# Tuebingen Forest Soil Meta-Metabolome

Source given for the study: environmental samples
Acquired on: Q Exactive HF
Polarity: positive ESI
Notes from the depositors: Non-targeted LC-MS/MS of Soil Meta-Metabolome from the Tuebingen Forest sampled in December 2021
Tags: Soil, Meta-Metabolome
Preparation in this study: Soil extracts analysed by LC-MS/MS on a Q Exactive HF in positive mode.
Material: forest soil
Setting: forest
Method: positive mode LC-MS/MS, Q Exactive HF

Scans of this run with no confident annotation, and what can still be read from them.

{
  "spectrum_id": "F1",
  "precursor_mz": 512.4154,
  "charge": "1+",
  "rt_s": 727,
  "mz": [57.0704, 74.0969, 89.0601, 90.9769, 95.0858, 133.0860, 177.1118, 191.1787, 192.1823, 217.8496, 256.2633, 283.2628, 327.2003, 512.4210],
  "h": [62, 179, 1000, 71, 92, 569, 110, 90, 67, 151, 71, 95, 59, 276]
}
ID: [M+NH4]+ of C26H54O8; a weak lead is Dodecylheptaglycol, CCCCCCCCCCCCOCCOCCOCCOCCOCCOCCOCCO or something close to it. Class: Organooxygen compounds. Confidence 0.55.
Possible structures for C26H54O8 [M+NH4]+ (probability): Dodecylheptaglycol, CCCCCCCCCCCCOCCOCCOCCOCCOCCOCCOCCO 55% | other 45%
Fragment ions: 57.0704 C4H9+ | 89.0601 C4H9O2+ | 95.0858 C7H11+ | 177.1118 C8H17O4+ | 256.2633 C16H34NO+ | 512.4210 precursor

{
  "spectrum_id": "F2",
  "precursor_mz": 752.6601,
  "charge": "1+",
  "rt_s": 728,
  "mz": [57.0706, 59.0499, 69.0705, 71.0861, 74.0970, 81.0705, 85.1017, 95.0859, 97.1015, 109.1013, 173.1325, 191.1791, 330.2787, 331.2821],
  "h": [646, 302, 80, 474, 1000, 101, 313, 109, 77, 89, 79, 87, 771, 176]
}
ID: Ion formula probably C42H90NO9+. Class: Organooxygen compounds. Confidence 0.83.
Fragment ions: 57.0706 C4H9+ | 59.0499 C3H7O+ | 69.0705 C5H9+ | 71.0861 C5H11+ | 81.0705 C6H9+ | 85.1017 C6H13+ | 95.0859 C7H11+ | 97.1015 C7H13+ | 109.1013 C8H13+ | 173.1325 C13H17+ | 191.1791 C14H23+

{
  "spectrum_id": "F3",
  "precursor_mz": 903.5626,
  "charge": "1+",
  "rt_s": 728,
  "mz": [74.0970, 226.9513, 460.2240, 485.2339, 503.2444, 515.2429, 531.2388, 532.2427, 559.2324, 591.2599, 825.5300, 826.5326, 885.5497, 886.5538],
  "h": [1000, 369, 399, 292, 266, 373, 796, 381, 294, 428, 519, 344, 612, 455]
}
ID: Ion formula probably C55H75N4O7+. This spectrum alone may not be enough to confirm it. Confidence 0.67.
Fragment ions: 74.0970 C4H12N+ | 460.2240 C27H30N3O4+ | 515.2429 C32H35O6+ | 559.2324 C31H33N3O7+• | 591.2599 C35H35N4O5+ | 825.5300 C50H71N3O7+•

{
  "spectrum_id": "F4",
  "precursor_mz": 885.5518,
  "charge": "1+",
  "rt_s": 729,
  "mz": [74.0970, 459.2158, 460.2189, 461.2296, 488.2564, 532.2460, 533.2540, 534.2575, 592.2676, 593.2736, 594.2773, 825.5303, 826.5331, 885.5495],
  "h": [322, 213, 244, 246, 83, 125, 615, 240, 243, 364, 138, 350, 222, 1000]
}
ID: Ion formula probably C55H73N4O6+. This spectrum alone may not be enough to confirm it. Confidence 0.66.
Possible structures for C55H72N4O6 [M+H]+ (probability): Pheophytin-b, C=Cc1c(C)c2cc3nc(c4c5[nH]c(cc6nc(cc1[nH]2)C(C=O)=C6CC)c(C)c5C(=O)C4C(=O)OC)C(CCC(=O)OCC=C(C)CCCC(C)CCCC(C)CCCC(C)C)C3C 11% | C=CC1=C(C)C2=NC1=CC1=NC(=CC3=NC4=C(C5=NC(=C2)C(C)C5CCC(=O)OCC=C(C)CCCC(C)CCCC(C)CCCC(C)C)C(O)(C(=O)OC)C(=O)C4=C3C)C(CC)=C1C 6% | CCC1=C(C)c2cc3[nH]c(cc4nc(c5c6[nH]c(cc1n2)c(C)c6C(O)=C5C(=O)OC)C(CCC(=O)OCC=C(C)CCCC(C)CCCC(C)CCCC(C)C)=C4C)c(C)c3C(C)=O 5% | C=CC1=C(C=O)c2cc3[nH]c(c4c5[nH]c(cc6nc(cc1n2)C(C)=C6CC)c(C)c5C(O)=C4C(=O)OC)C(CCC(=O)OCC=C(C)CCCC(C)CCCC(C)CCCC(C)C)C3C 3% | other 75%
Fragment ions: 74.0970 C4H12N+ | 459.2158 C27H29N3O4+• | 460.2189 C36H28+• | 532.2460 C30H34N3O6+ | 533.2540 C30H35N3O6+• | 592.2676 C35H36N4O5+• | 885.5495 precursor

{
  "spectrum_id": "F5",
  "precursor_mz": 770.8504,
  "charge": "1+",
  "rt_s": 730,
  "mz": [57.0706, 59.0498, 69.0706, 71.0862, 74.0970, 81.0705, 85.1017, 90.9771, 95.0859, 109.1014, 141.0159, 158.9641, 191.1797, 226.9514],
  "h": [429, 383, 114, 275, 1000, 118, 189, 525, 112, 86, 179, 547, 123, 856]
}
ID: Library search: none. No confident formula. Low-mass fragments fit 109.1014 C8H13+, 95.0859 C7H11+, 85.1017 C6H13+, 81.0705 C6H9+, 74.0970 C4H12N+.

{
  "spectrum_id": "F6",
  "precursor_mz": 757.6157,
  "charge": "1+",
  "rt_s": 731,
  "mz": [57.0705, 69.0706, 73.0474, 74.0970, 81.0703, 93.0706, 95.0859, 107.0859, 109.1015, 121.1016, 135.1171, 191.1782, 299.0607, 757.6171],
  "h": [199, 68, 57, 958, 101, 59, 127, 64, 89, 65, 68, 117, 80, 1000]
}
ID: Ion formula probably C42H86NaO9+. Another ion of the same compound would help confirm this.

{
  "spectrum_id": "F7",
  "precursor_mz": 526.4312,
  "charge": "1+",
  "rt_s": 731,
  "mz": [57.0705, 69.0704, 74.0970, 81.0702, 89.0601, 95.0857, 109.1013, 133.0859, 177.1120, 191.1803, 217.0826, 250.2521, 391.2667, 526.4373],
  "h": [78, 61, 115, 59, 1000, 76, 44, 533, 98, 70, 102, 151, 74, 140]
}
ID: Ion formula probably C27H60NO8+. Confidence 0.62.
Possible structures for C27H56O8 [M+NH4]+ (probability): CCCCCCCCCCCCCOCCOCCOCCOCCOCCOCCOCCO 24% | CC(C)CCCCCCCCCCOCCOCCOCCOCCOCCOCCOCCO 3% | CCCCCCCCCCCC(C)OCCOCCOCCOCCOCCOCCOCCO (in silico) 3% | other 70%
Fragment ions: 57.0705 C4H9+ | 69.0704 C5H9+ | 81.0702 C6H9+ | 95.0857 C7H11+ | 109.1013 C8H13+ | 191.1803 C14H23+ | 526.4373 precursor

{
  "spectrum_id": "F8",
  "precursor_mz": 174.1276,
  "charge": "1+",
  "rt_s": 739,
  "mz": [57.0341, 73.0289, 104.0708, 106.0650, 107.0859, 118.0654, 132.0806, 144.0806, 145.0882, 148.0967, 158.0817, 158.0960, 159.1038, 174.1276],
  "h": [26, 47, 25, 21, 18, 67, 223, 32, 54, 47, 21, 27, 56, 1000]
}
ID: Likely 2,2,4-Trimethyl-1,2-dihydroquinoline, CC1=CC(C)(C)Nc2ccccc21 (C12H15N, [M+H]+). Class: Quinolines and derivatives. Confidence 0.83.
Possible structures for C12H15N [M+H]+ (probability): 2,2,4-Trimethyl-1,2-dihydroquinoline, CC1=CC(C)(C)Nc2ccccc21 83% | other 17%
Fragment ions: 106.0650 C7H8N+ (loss of C5H8) | 107.0859 C8H11+ (loss of C4H5N) | 118.0654 C8H8N+ (loss of C4H8) | 132.0806 C9H10N+ (loss of C3H6) | 144.0806 C10H10N+ (loss of C2H6) | 145.0882 C10H11N+• | 158.0960 C11H12N+ (loss of CH4) | 159.1038 C11H13N+• | 174.1276 precursor

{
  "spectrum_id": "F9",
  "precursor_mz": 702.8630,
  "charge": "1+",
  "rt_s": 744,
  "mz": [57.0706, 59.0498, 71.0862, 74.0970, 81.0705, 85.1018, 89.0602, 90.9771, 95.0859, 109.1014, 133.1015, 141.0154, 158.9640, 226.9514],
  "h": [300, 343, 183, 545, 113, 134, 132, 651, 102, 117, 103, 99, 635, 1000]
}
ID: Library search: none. No confident formula. Low-mass fragments fit 109.1014 C8H13+, 95.0859 C7H11+, 89.0602 C4H9O2+, 85.1018 C6H13+, 81.0705 C6H9+, 74.0970 C4H12N+.

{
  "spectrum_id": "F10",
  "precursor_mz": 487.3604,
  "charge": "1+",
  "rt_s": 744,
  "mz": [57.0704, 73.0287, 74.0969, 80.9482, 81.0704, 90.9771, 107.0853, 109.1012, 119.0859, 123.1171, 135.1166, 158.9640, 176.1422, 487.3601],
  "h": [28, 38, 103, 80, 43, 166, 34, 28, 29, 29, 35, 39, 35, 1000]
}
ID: Ion formula C25H52NaO7+; adduct and structure open. Another ion of the same compound would help confirm this.

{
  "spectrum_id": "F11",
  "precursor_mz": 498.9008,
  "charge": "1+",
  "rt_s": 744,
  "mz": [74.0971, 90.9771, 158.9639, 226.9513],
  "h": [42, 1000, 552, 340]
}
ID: Likely salt cluster ion: C7H3O10F6Na6+. Confidence 0.96.

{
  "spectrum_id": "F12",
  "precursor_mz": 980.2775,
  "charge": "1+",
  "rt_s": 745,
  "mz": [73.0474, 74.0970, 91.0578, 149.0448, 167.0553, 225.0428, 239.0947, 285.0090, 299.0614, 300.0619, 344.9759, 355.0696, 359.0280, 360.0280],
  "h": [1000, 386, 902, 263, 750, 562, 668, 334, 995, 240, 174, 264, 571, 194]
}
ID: Reads as siloxane background ion. Confidence 0.95.

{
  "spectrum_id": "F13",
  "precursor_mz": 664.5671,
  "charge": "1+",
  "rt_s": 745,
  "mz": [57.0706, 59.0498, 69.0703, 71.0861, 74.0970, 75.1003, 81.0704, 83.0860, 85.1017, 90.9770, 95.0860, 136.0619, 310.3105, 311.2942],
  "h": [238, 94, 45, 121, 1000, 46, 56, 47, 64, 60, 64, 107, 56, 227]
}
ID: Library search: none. Candidate ion formulas, none certain: C44H74NO3+ (70% of fragment height). Low-mass fragments fit 136.0619 C5H6N5+, 95.0860 C7H11+, 85.1017 C6H13+, 81.0704 C6H9+, 74.0970 C4H12N+, 71.0861 C5H11+.

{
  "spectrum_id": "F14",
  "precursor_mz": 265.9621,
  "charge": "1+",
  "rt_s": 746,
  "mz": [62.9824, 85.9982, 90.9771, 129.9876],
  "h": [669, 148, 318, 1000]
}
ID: Reads as inorganic or metal-containing ion. Confidence 0.80.

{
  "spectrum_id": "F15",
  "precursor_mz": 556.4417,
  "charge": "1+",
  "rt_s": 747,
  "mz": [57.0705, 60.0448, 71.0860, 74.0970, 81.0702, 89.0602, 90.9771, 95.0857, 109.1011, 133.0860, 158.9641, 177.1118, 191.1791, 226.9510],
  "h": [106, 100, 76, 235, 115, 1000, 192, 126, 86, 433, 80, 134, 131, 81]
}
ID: Ion formula probably C28H62NO9+. Confidence 0.85.
Fragment ions: 57.0705 C4H9+ | 71.0860 C5H11+ | 81.0702 C6H9+ | 89.0602 C4H9O2+ | 95.0857 C7H11+ | 109.1011 C8H13+ | 177.1118 C8H17O4+ | 191.1791 C14H23+
